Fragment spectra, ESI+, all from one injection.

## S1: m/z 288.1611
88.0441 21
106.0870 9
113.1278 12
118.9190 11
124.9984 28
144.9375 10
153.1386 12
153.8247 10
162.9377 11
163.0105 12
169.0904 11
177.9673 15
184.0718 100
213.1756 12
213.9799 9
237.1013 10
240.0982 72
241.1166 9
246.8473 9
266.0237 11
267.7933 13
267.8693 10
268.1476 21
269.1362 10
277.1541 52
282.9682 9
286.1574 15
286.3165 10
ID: Small ions: 153.1386 C9H17N2+, 106.0870 C4H12NO2+. tR 486 s.

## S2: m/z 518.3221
86.0968 6 C5H12N+
104.1065 10 C5H14NO+
146.9826 29
164.9897 5
184.0728 22
198.9711 3
239.2352 3 C16H31O+
240.0967 3
252.9117 2
257.2442 2
266.2971 2
313.2711 21 C19H37O3+
314.2767 3
315.2817 2
335.1828 2
415.2774 2
459.2453 20 C21H41NaO7P+ (C3H9N lost)
460.1996 2
460.2503 2
467.2109 3
486.7758 2
502.3258 2
512.7607 2
515.3173 18
515.7637 2
515.8199 15
516.3264 4
518.3212 100 C24H50NNaO7P+ precursor
ID: Likely the lipid LPC 16:0 (C24H50NO7P, [M+Na]+). tR 487 s.

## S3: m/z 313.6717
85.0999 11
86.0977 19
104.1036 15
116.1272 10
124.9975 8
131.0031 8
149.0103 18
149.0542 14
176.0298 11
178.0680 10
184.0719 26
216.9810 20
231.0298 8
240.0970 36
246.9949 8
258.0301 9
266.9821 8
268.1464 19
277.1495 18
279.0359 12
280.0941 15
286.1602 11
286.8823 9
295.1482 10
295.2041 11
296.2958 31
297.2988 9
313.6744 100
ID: Small ions: 86.0977 C5H12N+, 85.0999 C6H13+. tR 487 s.

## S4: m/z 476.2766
128.0783 5
132.0147 4
138.9770 5
140.0672 10 C5H11NNaO2+
164.0072 6 C2H8NNaO4P+
189.1287 5 C13H17O+
195.0021 13 C3H9NaO6P+
241.1164 4
282.2514 5
313.2701 21
355.0963 5
364.9768 5
403.2444 7
407.2254 6
415.2159 11
418.2712 4
422.7654 5
433.2343 89 C19H39NaO7P+ (C2H5N lost)
434.2345 6
439.0061 5
441.2536 7
442.7503 6
451.7359 4
453.1869 5
467.2021 6
473.2942 5
473.7712 6
476.2752 100 C21H44NNaO7P+ precursor
ID: Tentatively the lipid LPE 16:0 (C21H44NO7P, [M+Na]+). tR 491 s.

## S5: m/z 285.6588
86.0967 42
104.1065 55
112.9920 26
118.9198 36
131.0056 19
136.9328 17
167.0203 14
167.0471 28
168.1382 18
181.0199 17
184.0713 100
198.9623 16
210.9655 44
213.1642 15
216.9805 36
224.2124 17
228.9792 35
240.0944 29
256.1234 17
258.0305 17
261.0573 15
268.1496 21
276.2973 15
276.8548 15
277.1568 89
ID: No annotation. tR 494 s.

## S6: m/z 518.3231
86.0958 5 C5H12N+
104.1070 38 C5H14NO+
105.1100 2
146.9825 8 C2H5NaO4P+
162.9478 3
180.9606 2
184.0744 4
198.9679 2
216.9790 1
296.9477 1
313.2752 9 C19H37O3+
314.2776 3
359.1799 1
415.2263 1
449.1975 1
459.2499 57 C21H41NaO7P+ (C3H9N lost)
460.2534 12
461.2519 1
478.2535 1
478.3315 5 C24H49NO6P+ (HNaO lost)
479.3376 2
485.7796 2
496.3382 1
515.3168 43
515.8174 25
516.3184 10
516.8167 1
518.3233 100 C24H50NNaO7P+ precursor
ID: Likely the lipid LPC 16:0 (C24H50NO7P, [M+Na]+). tR 495 s.

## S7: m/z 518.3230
86.0958 6 C5H12N+
104.1065 38 C5H14NO+
105.1102 2
124.9995 1
146.9827 7
162.9492 2
180.9593 2
184.0752 5 C12H10NO+
198.9677 2
216.9795 1
240.1008 2
278.9383 1
313.2753 10 C19H37O3+
314.2771 2
415.2249 1
459.2492 57 C21H41NaO7P+ (C3H9N lost)
460.2533 12
461.2529 2
467.2096 1
478.2645 1
478.3327 4 C24H49NO6P+ (HNaO lost)
479.3363 2
485.7757 2
515.3156 39
515.8168 25
516.3185 11
516.8204 2
518.3222 100 C24H50NNaO7P+ precursor
ID: Likely the lipid LPC 16:0 (C24H50NO7P, [M+Na]+). tR 496 s.

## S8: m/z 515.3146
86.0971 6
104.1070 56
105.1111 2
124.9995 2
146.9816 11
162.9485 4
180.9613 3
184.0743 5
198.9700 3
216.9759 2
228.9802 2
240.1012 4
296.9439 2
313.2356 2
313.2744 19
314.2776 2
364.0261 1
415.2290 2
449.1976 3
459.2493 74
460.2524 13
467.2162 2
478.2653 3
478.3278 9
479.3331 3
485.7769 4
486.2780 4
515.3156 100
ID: Mass differences fit C4H8 to 459.2493. Small ions: 104.1070 C5H14NO+, 86.0971 C5H12N+. Commonly read as 104.1070 (choline), though other structures fit. tR 496 s.

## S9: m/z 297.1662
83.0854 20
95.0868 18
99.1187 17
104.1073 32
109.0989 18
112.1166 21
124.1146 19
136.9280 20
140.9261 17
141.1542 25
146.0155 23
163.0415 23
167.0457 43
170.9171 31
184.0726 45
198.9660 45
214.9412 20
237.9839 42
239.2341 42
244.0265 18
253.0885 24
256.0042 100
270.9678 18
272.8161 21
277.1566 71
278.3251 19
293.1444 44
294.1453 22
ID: Small ions: 104.1073 C5H14NO+, 95.0868 C7H11+, 83.0854 C6H11+. Commonly read as 104.1073 (choline), though other structures fit. tR 496 s.

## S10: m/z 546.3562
86.0958 4 C5H12N+
104.1057 21 C5H14NO+
105.1083 1
125.0013 11
126.0956 1
146.9774 2
162.0211 1
184.0731 75 C5H15NO4P+
185.0724 2
258.1124 2
339.2945 2
340.2999 2
363.3014 1
445.7935 1
469.2782 2
473.9200 1
485.2534 2
486.2608 1
496.3249 1
497.3545 1
513.2977 1
528.2773 1
528.3403 2
528.3565 2
529.3483 1
532.7871 1
544.3384 9
546.3568 100 C28H53NO7P+ precursor
ID: Tentatively the lipid LPC 20:3 (C28H52NO7P, [M+H]+). tR 497 s.

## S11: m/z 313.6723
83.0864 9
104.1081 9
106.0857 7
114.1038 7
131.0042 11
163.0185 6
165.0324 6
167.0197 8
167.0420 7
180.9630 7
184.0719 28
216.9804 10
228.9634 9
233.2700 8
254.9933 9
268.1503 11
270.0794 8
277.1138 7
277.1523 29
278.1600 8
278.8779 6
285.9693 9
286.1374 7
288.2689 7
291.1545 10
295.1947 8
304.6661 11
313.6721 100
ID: Small ions: 106.0857 C4H12NO2+, 104.1081 C5H14NO+, 83.0864 C6H11+. Commonly read as 104.1081 (choline), though other structures fit. tR 498 s.

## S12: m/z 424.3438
85.0283 20 C4H5O2+
86.0967 2 C5H12N+
97.1024 3 C7H13+
104.1067 1 C5H14NO+
133.1015 2 C10H13+
139.1100 1
149.1338 3 C11H17+
151.1114 1 C10H15O+
175.1527 2
180.0787 1
185.0723 1
195.1199 1
263.2873 1
279.2301 2 C18H31O2+ (C7H15NO2 lost)
319.9150 1
331.2184 1
332.0358 1
332.1389 1
332.2231 2
341.2982 1
358.2165 1
361.2822 2
379.1479 1
382.1061 1
410.1668 2
422.6970 3
422.7986 1
424.3435 100 C25H46NO4+ precursor
ID: Tentative composition C25H46NO4+. Class: Fatty Acyls. tR 500 s.

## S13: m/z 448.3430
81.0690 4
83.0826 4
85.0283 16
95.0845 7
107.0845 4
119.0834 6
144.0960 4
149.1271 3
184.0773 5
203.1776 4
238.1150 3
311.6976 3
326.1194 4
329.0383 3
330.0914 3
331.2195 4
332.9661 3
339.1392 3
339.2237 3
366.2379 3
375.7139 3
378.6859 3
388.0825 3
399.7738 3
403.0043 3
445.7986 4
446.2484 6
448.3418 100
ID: Tentative composition C27H46NO4+. tR 504 s.

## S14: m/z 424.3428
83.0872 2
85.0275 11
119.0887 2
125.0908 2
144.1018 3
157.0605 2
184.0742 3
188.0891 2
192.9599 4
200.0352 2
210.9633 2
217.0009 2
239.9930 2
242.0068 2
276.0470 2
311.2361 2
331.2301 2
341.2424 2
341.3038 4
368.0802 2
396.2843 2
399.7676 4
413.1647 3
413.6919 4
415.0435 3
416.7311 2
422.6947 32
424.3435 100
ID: Composition C25H46NO4+; not identified further. A better scan would help confirm this. tR 506 s.

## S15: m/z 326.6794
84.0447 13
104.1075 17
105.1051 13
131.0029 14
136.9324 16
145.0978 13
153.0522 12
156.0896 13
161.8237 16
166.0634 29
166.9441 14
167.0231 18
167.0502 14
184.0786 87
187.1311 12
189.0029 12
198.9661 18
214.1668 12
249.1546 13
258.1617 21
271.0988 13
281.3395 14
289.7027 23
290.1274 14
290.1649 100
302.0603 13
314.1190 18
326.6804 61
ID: Small ions: 104.1075 C5H14NO+, 84.0447 C4H6NO+. Commonly read as 104.1075 (choline), though other structures fit. tR 508 s.

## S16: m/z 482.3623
86.0945 5
104.1067 23 C5H14NO+
105.1106 6
124.9995 13 C2H6O4P+
133.1055 2
140.0739 4
173.0206 3 C3H10O6P+
184.0724 26 C5H15NO4P+
211.1589 2
240.1009 4
270.2760 3
293.2344 2
311.2411 2
313.2743 12 C19H37O3+ (C5H16NO3P lost)
314.2825 2 C22H36N+ (C2H17O6P lost)
339.2893 13 C21H39O3+ (C3H14NO3P lost)
340.2992 2
437.7661 2
438.7448 3
449.2686 3
452.2265 2
462.2899 2
463.7300 2
465.2459 2
480.2495 3
480.3072 10
480.3480 16
482.3622 100 C24H53NO6P+ precursor
ID: Tentatively the lipid LPC O-16:0 (C24H52NO6P, [M+H]+). A better scan would help confirm this. tR 509 s.

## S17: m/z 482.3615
86.0945 9
104.1071 49 C5H14NO+
124.9977 14
140.0696 5 C7H10NO2+
145.0544 6
155.0123 9
167.0830 6 C6H16O3P+
170.0858 6
173.1379 6
184.0746 43
213.1705 6
226.0831 6 C7H17NO5P+
237.1123 9
270.2797 7 C17H36NO+
286.1545 6
311.2366 8 C15H36O4P+ (C9H17NO2 lost)
313.0649 5
313.2743 62 C19H37O3+ (C5H16NO3P lost)
314.2774 7
339.2880 14 C21H39O3+ (C3H14NO3P lost)
341.3053 6 C21H41O3+ (C3H12NO3P lost)
343.8702 6
385.2684 7 C18H42O6P+ (C6H11N lost)
442.0192 6
449.2627 11
471.7315 6
480.3442 39
482.3624 100 C24H53NO6P+ precursor
ID: Likely the lipid LPC O-16:0 (C24H52NO6P, [M+H]+). A better scan would help confirm this. tR 510 s.

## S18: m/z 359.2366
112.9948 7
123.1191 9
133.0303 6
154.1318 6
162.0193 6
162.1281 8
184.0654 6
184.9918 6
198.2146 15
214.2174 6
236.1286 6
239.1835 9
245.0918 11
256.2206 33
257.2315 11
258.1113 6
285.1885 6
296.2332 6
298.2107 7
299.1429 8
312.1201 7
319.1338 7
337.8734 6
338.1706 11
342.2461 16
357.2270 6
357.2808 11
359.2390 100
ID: Small ions: 162.1281 C11H16N+. tR 512 s.

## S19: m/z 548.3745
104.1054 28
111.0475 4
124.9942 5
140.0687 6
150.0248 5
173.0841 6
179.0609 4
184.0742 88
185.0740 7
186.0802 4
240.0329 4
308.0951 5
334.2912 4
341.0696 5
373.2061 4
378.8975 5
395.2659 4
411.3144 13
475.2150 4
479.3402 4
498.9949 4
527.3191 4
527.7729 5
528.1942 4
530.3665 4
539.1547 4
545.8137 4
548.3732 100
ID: Tentatively the lipid LPC 20:2 (C28H54NO7P, [M+H]+). tR 521 s.

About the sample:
Species: Mus musculus
Instrument: Bruker impact HD (Q-TOF)
Material: fetal liver
Time: embryonic day 17.5
Dataset: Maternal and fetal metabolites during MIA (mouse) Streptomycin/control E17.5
Tags: microbiome, fetomaternal, pregnancy, antibiotics
